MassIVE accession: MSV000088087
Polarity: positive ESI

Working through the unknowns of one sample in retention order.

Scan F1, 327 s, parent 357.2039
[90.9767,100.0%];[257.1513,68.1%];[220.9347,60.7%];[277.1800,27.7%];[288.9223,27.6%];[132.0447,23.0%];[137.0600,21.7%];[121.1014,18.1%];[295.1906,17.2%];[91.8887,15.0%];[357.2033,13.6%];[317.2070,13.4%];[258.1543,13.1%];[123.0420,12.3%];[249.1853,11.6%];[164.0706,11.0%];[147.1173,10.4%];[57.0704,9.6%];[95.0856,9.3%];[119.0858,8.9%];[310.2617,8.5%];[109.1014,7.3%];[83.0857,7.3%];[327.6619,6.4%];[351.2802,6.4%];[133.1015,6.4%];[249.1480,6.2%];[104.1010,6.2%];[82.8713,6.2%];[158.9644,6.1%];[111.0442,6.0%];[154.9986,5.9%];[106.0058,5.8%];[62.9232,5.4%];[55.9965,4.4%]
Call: Ion formula probably C20H30NaO4+. Some main peaks are unassigned, so the spectrum may be mixed.

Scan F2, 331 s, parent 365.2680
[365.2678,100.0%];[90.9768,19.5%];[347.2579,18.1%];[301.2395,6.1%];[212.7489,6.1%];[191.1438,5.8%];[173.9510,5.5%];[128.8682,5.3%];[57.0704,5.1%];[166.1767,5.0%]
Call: Ion formula probably C22H37O4+.

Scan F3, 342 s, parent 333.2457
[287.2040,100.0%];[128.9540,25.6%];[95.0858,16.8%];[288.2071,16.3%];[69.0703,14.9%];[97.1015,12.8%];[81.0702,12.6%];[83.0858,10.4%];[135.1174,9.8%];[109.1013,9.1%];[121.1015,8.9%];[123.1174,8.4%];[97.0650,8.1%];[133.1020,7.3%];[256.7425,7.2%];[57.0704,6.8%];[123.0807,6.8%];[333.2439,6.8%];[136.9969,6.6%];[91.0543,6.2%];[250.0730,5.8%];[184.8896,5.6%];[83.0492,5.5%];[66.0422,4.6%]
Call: Ranked ion formulas (unconfirmed): C18H37O3S+ (76% of fragment height). If right, neutral C18H36O3S, [M+H]+. If C18H37O3S+: assigned ions: 287.2040 C16H31O2S+, 135.1174 C10H15+, 133.1020 C10H13+, 123.1174 C9H15+, 123.0807 C8H11O+, 121.1015 C9H13+, 109.1013 C8H13+, 97.1015 C7H13+, 97.0650 C6H9O+, 95.0858 C7H11+, 91.0543 C7H7+, 83.0858 C6H11+, 83.0492 C5H7O+, 81.0702 C6H9+, 69.0703 C5H9+, 57.0704 C4H9+. Neutral losses: C2H6O to 287.2040.

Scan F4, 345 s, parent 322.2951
[89.0598,100.0%];[137.0601,83.2%];[151.0966,58.6%] C6H15O4+;[57.0704,54.2%] C4H9+;[71.0858,44.1%] C5H11+;[149.0234,30.0%];[133.0865,28.3%];[95.0856,28.1%] C7H11+;[85.1013,27.0%] C6H13+;[305.2113,26.7%];[81.0701,22.9%] C6H9+;[97.1013,20.9%] C7H13+;[299.0619,18.0%];[109.1014,16.3%] C8H13+;[161.1325,15.0%] C12H17+;[69.0703,14.9%] C5H9+;[83.0857,14.7%] C6H11+;[111.0441,13.3%];[121.1013,12.9%] C9H13+;[107.0857,12.7%] C8H11+;[135.1173,12.6%] C10H15+;[145.1015,11.6%];[305.2688,10.9%] C17H37O4+ (NH3 lost);[241.1949,10.3%];[67.0546,10.2%] C5H7+;[123.1171,9.9%] C9H15+;[55.0547,9.7%] C4H7+;[107.0703,9.7%] C4H11O3+;[97.0650,9.6%] C6H9O+;[149.1329,9.6%] C11H17+;[259.2067,9.5%];[59.0497,9.4%] C3H7O+;[125.0597,9.2%];[152.1001,9.0%];[137.1331,8.1%] C10H17+;[119.0859,8.0%] C9H11+
Call: Ion formula probably C17H40NO4+. Confidence 0.58.
Ranked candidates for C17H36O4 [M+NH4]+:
  2-[2-(2-undecoxyethoxy)ethoxy]ethanol, CCCCCCCCCCCOCCOCCOCCO, p=0.30
  something else, p=0.70

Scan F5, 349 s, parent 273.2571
[273.2575,100.0%] C20H33+ (precursor);[90.9767,64.4%];[109.1013,58.4%] C8H13+;[123.1171,52.1%] C9H15+;[95.0856,38.2%] C7H11+;[149.1326,35.0%] C11H17+;[121.1016,34.9%] C9H13+;[81.0700,33.0%] C6H9+;[163.1482,30.8%] C12H19+;[107.0856,23.3%] C8H11+;[93.0700,22.9%] C7H9+;[203.1798,21.9%] C15H23+ (C5H10 lost);[175.1485,21.0%] C13H19+ (C7H14 lost);[177.1642,20.5%] C13H21+ (C7H12 lost);[189.1642,20.2%] C14H21+ (C6H12 lost);[69.0702,20.0%] C5H9+;[137.1329,19.9%] C10H17+;[135.1172,18.5%] C10H15+;[147.1171,17.4%] C11H15+;[193.1229,15.2%];[217.1954,14.2%] C16H25+ (C4H8 lost);[161.1326,13.8%] C12H17+;[255.1736,13.6%];[91.8893,13.0%];[97.1011,12.3%] C7H13+;[57.0704,11.7%] C4H9+;[83.0855,11.7%] C6H11+;[67.0546,11.0%] C5H7+;[228.1956,10.2%];[113.0598,9.6%];[151.1483,9.5%] C11H19+;[119.0858,9.3%] C9H11+;[133.1016,9.0%] C10H13+;[251.9984,8.6%];[211.1691,8.6%];[263.1362,8.6%]
Call: The ion is C20H33+. Confidence 1.00.

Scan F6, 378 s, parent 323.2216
[137.0602,100.0%] C8H9O2+;[277.1800,58.2%] C17H25O3+ (C2H6O lost);[249.1849,14.8%] C16H25O2+ (C3H6O2 lost);[295.1910,14.5%] C17H27O4+ (C2H4 lost);[111.0444,13.7%] C6H7O2+;[231.1748,12.0%] C16H23O+ (C3H8O3 lost);[184.8893,11.8%];[81.0701,11.2%] C6H9+;[278.1831,10.4%];[138.0634,8.1%];[203.1802,7.3%] C15H23+;[135.1169,7.3%] C10H15+;[121.1014,5.7%] C9H13+;[83.0857,5.7%] C6H11+;[147.1171,5.4%] C11H15+;[95.0856,5.3%] C7H11+;[109.1015,5.2%] C8H13+;[67.0546,4.7%] C5H7+;[161.1328,4.1%] C12H17+;[163.1117,3.9%];[213.1647,3.8%];[179.1071,3.8%];[119.0855,3.7%];[151.0757,3.5%];[125.0596,3.4%];[296.1937,3.3%];[137.1331,3.3%];[149.0965,3.3%];[97.0648,3.3%];[69.0702,3.3%];[123.0418,3.3%];[93.0700,3.1%];[175.1118,3.1%];[123.1171,3.0%];[313.0753,3.0%];[92.0187,2.8%]
Call: Likely formula C19H30O4 ([M+H]+, ion C19H31O4+). Confidence 0.75.

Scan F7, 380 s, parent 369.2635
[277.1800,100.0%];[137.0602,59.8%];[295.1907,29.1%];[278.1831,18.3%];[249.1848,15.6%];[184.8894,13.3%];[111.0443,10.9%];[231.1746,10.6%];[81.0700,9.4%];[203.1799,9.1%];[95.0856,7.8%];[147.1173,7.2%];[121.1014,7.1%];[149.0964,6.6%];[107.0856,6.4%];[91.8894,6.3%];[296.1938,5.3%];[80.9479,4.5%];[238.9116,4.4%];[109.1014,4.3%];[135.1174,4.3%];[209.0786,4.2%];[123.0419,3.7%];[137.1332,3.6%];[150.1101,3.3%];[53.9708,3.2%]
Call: Ion formula probably C21H37O5+. Another ion of the same compound would help confirm this. Some main peaks are unassigned, so the spectrum may be mixed.

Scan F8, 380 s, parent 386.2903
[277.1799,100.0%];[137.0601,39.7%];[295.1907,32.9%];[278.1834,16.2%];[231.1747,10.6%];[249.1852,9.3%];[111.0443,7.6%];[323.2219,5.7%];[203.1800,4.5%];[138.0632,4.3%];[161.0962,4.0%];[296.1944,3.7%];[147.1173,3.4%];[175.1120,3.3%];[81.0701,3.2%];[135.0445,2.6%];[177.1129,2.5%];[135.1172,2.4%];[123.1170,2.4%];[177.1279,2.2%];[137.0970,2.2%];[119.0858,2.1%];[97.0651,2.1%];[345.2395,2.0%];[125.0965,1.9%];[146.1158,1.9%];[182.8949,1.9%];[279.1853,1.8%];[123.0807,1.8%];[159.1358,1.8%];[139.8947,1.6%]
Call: Likely formula C21H36O5 ([M+NH4]+, ion C21H40NO5+). Some main peaks are unassigned, so the spectrum may be mixed.

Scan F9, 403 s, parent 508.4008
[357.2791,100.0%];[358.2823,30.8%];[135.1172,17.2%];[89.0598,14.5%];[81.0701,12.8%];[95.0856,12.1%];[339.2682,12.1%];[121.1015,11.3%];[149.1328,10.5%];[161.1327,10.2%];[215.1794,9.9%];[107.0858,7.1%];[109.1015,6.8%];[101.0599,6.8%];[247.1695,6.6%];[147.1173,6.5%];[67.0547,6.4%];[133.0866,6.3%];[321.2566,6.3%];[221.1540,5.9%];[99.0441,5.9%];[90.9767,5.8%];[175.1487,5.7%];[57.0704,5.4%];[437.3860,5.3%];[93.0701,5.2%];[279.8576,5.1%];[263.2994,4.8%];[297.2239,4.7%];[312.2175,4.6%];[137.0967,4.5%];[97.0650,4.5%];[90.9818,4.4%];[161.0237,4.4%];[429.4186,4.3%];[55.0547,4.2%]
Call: Likely formula C30H50O5 ([M+NH4]+, ion C30H54NO5+). Some main peaks are unassigned, so the spectrum may be mixed.

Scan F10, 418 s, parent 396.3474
[86.0966,100.0%] C5H12N+;[132.1023,88.4%] C6H14NO2+;[91.8888,12.1%];[87.0999,10.0%];[160.1888,7.4%];[95.0856,7.1%] C7H11+;[261.1777,6.9%];[351.9987,6.9%];[80.9483,6.7%];[218.2660,6.5%];[69.0702,6.2%] C5H9+;[199.8271,6.1%];[273.9144,6.0%];[183.1073,5.9%];[133.0859,5.8%]
Call: Likely formula C24H45NO3 ([M+H]+, ion C24H46NO3+). This scan alone may not settle the call. Confidence 0.90.

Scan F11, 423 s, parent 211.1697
[95.0856,100.0%] C7H11+;[90.9767,99.2%];[109.1015,86.4%] C8H13+;[175.1484,69.4%] C13H19+ (2 H2O lost);[81.0701,61.4%] C6H9+;[107.0858,57.3%] C8H11+;[67.0546,50.0%] C5H7+;[97.0649,49.3%] C6H9O+;[149.1328,45.7%] C11H17+ (C2H6O2 lost);[135.1172,45.2%] C10H15+ (C3H8O2 lost);[83.0857,44.8%] C6H11+;[69.0703,41.8%] C5H9+;[133.1017,39.4%] C10H13+ (C3H10O2 lost);[111.0806,38.7%] C7H11O+;[93.0700,38.4%] C7H9+;[97.1014,35.2%] C7H13+;[55.0548,32.2%] C4H7+;[166.1593,30.9%];[151.1122,30.5%] C10H15O+ (C3H8O lost);[195.1387,29.3%] C12H19O2+ (CH4 lost);[194.1545,28.2%];[159.1171,28.0%] C12H15+ (CH8O2 lost);[153.0912,27.6%] C9H13O2+ (C4H10 lost);[193.1594,26.6%] C13H21O+ (H2O lost);[123.0808,26.3%] C8H11O+ (C5H12O lost);[147.1172,25.9%] C11H15+ (C2H8O2 lost);[123.1172,24.8%] C9H15+ (C4H8O2 lost);[119.0860,23.5%];[195.1233,19.7%];[88.0758,18.4%];[137.0965,18.0%] C9H13O+ (C4H10O lost);[151.1484,17.6%] C11H19+ (C2H4O2 lost);[133.0864,16.9%];[79.0545,16.9%] C6H7+;[195.0768,16.9%];[121.1013,16.8%] C9H13+ (C4H10O2 lost)
Call: Likely formula C13H22O2 ([M+H]+, ion C13H23O2+). Confidence 0.76.

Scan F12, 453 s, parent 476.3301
[347.1772,100.0%] C20H28O3P+;[291.1146,54.1%] C16H20O3P+;[235.0521,32.3%] C12H12O3P+;[403.2400,30.2%] C24H36O3P+ (C4H11N lost);[348.1804,26.4%];[57.0704,11.1%] C4H9+;[459.3024,9.9%] C28H44O3P+ (NH3 lost);[292.1183,9.8%];[404.2432,8.9%];[236.0554,4.7%];[460.3063,3.8%];[347.1994,2.1%];[89.0597,2.0%];[349.1841,1.9%];[123.0808,1.8%];[298.0398,1.5%];[371.6609,1.5%];[426.7379,1.4%];[96.8858,1.3%];[377.0516,1.3%];[280.7808,1.2%];[295.3549,1.2%];[202.0652,1.2%];[221.1739,1.2%];[110.0141,1.2%];[95.1248,1.1%]
Call: Tentatively bis(2,4-ditert-butylphenyl) hydrogen phosphite, CC(C)(C)c1ccc(OP(O)Oc2ccc(C(C)(C)C)cc2C(C)(C)C)c(C(C)(C)C)c1 (C28H43O3P, [M+NH4]+). Confidence 0.59.
Ranked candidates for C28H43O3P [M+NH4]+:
  bis(2,4-ditert-butylphenyl) hydrogen phosphite, CC(C)(C)c1ccc(OP(O)Oc2ccc(C(C)(C)C)cc2C(C)(C)C)c(C(C)(C)C)c1, p=0.59
  something else, p=0.41

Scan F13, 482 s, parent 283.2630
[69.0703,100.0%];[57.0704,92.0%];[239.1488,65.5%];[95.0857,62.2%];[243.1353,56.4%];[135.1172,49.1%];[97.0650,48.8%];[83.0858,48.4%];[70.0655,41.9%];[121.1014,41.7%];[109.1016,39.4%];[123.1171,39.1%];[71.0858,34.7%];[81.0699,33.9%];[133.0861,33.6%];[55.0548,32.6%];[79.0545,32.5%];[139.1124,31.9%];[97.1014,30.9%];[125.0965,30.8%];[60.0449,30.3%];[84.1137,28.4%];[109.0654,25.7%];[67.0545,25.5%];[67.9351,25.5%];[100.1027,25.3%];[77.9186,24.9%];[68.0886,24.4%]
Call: Fragments with one fitting formula: 139.1124 C9H15O+, 125.0965 C8H13O+, 123.1171 C9H15+, 109.1016 C8H13+, 97.1014 C7H13+, 97.0650 C6H9O+, 95.0857 C7H11+, 83.0858 C6H11+, 81.0699 C6H9+, 79.0545 C6H7+, 71.0858 C5H11+, 70.0655 C4H8N+, 69.0703 C5H9+, 67.0545 C5H7+, 60.0449 C2H6NO+, 57.0704 C4H9+, 55.0548 C4H7+. Commonly read as 70.0655 (proline immonium), though other structures fit.

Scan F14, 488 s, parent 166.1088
[125.0825,100.0%] C5H9N4+ (C2H3N lost);[126.0858,17.6%];[111.0919,5.5%] C6H11N2+ (CHN3 lost);[124.0872,5.5%] C6H10N3+ (CH2N2 lost);[59.0609,4.8%] C2H7N2+;[109.0762,4.8%] C6H9N2+ (CH3N3 lost);[150.1029,4.7%];[126.0795,4.0%];[126.1029,3.7%];[122.0716,3.4%];[83.0606,3.4%];[109.0650,2.8%];[97.0761,2.6%];[85.0761,2.6%];[110.0715,2.6%];[98.0714,2.2%];[56.0500,2.1%];[112.0871,1.8%];[81.0449,1.8%];[152.1183,1.7%];[125.1077,1.7%];[111.0442,1.6%];[123.0807,1.4%];[84.0809,1.4%];[58.0656,1.4%];[70.0655,1.3%];[99.0554,1.2%];[123.0919,1.2%];[81.0701,1.1%];[150.0859,1.1%];[99.0918,1.1%];[127.0759,1.1%]
Call: The ion is C7H12N5+. This scan alone may not settle the call. Confidence 0.98.
